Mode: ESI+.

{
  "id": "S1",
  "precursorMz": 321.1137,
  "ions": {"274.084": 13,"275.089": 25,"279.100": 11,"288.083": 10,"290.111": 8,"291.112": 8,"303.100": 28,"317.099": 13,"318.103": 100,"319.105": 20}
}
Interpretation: Ion formula probably C20H17O4+. Some main peaks are unassigned, so the spectrum may be mixed. Elutes at 4.1 min.

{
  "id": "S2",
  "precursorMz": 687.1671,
  "ions": {"300.078": 17,"318.092": 23,"321.066": [26, "C12H17O8S+"],"325.057": 17,"349.056": 100,"350.057": 25,"627.144": [57, "C38H27O7S+"],"651.145": [36, "C40H27O7S+"],"667.141": 20,"669.151": [37, "C40H29O8S+"]}
}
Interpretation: C40H31O9S+; most likely C40H30O9S as [M+H]+. No structure assigned. A better scan would help confirm this. Estimated probability 0.73. Elutes at 4.2 min.
Candidates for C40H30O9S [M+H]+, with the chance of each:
- Thioangucycline E, COc1cccc2c1C(=O)c1c(Sc3cc4c(c5c3C(O)c3c(OC)cccc3C5=O)C(=O)CC(C)(O)C4)cc3cc(C)cc(O)c3c1C2=O 30%
- not listed 70%

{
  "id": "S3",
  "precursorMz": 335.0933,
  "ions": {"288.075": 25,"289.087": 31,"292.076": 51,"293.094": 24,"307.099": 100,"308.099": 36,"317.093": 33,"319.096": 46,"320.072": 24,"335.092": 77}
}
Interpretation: Ion formula probably C20H15O5+. Elutes at 4.2 min.

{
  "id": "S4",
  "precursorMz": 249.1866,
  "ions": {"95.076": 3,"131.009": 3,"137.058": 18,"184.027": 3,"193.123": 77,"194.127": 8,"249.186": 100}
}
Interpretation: Neutral losses: C4H8 to 193.123. Tentative formulas, best first: C16H25O2+ (41% of fragment height). Elutes at 4.3 min.

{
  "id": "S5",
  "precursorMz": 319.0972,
  "ions": {"273.088": [33, "C19H13O2+"],"276.079": 22,"290.119": 27,"301.084": [20, "C20H13O3+"],"303.102": 34,"304.075": 77,"305.077": 22,"316.097": 31,"317.107": 22,"319.100": [100, "precursor"]}
}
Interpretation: Ion formula probably C20H15O4+. A better scan would help confirm this. Estimated probability 0.75. Elutes at 4.3 min.

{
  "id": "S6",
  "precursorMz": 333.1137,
  "ions": {"275.075": 18,"287.101": 9,"303.074": 21,"304.074": 12,"305.091": 10,"315.102": [12, "C21H15O3+"],"317.084": [9, "C20H13O4+"],"318.088": 74,"319.093": 19,"333.113": [100, "precursor"]}
}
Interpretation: C21H17O4+; most likely C21H16O4 as [M+H]+. No structure assigned. Estimated probability 0.76. Elutes at 4.5 min.
Candidates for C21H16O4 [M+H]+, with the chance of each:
- C=C1CCC2(C)c3cc4c(O)ccc(O)c4cc3C(=O)c3occ1c32 12%
- not listed 88%

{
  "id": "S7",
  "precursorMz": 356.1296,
  "ions": {"306.094": [1, "C22H12NO+"],"310.123": [2, "C22H16NO+"],"318.120": 2,"322.088": [2, "C22H12NO2+"],"323.094": 7,"324.099": [7, "C22H14NO2+"],"340.097": [5, "C22H14NO3+"],"341.106": 28,"342.109": 7,"356.131": [100, "precursor"]}
}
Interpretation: Ion formula probably C23H18NO3+. Estimated probability 0.53. Elutes at 4.5 min.

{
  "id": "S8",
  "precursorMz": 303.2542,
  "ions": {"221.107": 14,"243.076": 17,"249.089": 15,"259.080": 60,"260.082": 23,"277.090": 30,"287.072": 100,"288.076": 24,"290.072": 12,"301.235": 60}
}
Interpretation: Ion formula probably C17H35O4+. A better scan would help confirm this. Some main peaks are unassigned, so the spectrum may be mixed. Elutes at 4.7 min.

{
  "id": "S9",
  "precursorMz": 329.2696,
  "ions": {"93.066": 51,"95.083": 70,"107.083": 57,"109.101": [42, "C8H13+"],"121.101": [100, "C9H13+"],"135.116": [45, "C10H15+"],"219.214": 30,"237.224": [54, "C16H29O+"],"311.261": [68, "C19H35O3+"],"312.273": 31}
}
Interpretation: C19H37O4+; most likely C19H36O4 as [M+H]+. No structure assigned. Likely class: Glycerolipids. Estimated probability 0.96. Elutes at 4.8 min.

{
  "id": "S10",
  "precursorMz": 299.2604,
  "ions": {"95.085": [14, "C7H11+"],"103.072": 4,"109.101": [9, "C8H13+"],"117.079": 2,"121.101": [2, "C9H13+"],"137.131": [4, "C10H17+"],"223.208": [2, "C15H27O+"],"243.231": [11, "C15H31O2+"],"244.237": 3,"299.259": [100, "precursor"]}
}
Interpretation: C18H35O3+; most likely C18H34O3 as [M+H]+. No structure assigned. Estimated probability 0.82. Elutes at 4.9 min.

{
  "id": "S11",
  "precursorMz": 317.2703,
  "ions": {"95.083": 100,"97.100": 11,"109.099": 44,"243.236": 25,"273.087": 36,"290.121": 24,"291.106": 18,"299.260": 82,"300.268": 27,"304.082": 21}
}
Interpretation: The ion is C18H37O4+. Some main peaks are unassigned, so the spectrum may be mixed. Elutes at 4.9 min.

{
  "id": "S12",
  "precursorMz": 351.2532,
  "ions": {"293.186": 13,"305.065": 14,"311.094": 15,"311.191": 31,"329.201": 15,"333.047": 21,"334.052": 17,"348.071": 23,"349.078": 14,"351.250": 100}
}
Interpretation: The ion is C19H36NaO4+. Another ion of the same compound would help confirm this. Some main peaks are unassigned, so the spectrum may be mixed. Elutes at 4.9 min.

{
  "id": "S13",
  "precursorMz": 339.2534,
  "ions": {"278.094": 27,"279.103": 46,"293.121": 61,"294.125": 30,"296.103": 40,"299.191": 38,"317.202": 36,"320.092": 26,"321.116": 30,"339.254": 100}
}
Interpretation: The ion is C18H36NaO4+. Another ion of the same compound would help confirm this. Some main peaks are unassigned, so the spectrum may be mixed. Elutes at 5.0 min.

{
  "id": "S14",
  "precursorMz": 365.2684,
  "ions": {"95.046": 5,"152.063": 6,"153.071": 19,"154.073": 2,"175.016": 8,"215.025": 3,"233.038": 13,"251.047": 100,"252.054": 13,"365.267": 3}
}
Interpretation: Ion formula probably C20H38NaO4+. Another ion of the same compound would help confirm this. Some main peaks are unassigned, so the spectrum may be mixed. Elutes at 5.0 min.

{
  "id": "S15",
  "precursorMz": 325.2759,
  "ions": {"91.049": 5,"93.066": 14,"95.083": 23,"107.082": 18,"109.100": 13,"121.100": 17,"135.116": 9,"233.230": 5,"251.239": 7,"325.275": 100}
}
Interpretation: The ion is C20H37O3+. Elutes at 5.1 min.

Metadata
Species: Streptomyces sp. QL37
Instrument: microTOF LC
Preparation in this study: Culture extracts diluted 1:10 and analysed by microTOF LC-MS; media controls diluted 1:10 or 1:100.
Genotype: wild type
Medium: R5 medium
Data set: Streptomyces species QL37 standards
Keywords: standards, pure compounds
Repository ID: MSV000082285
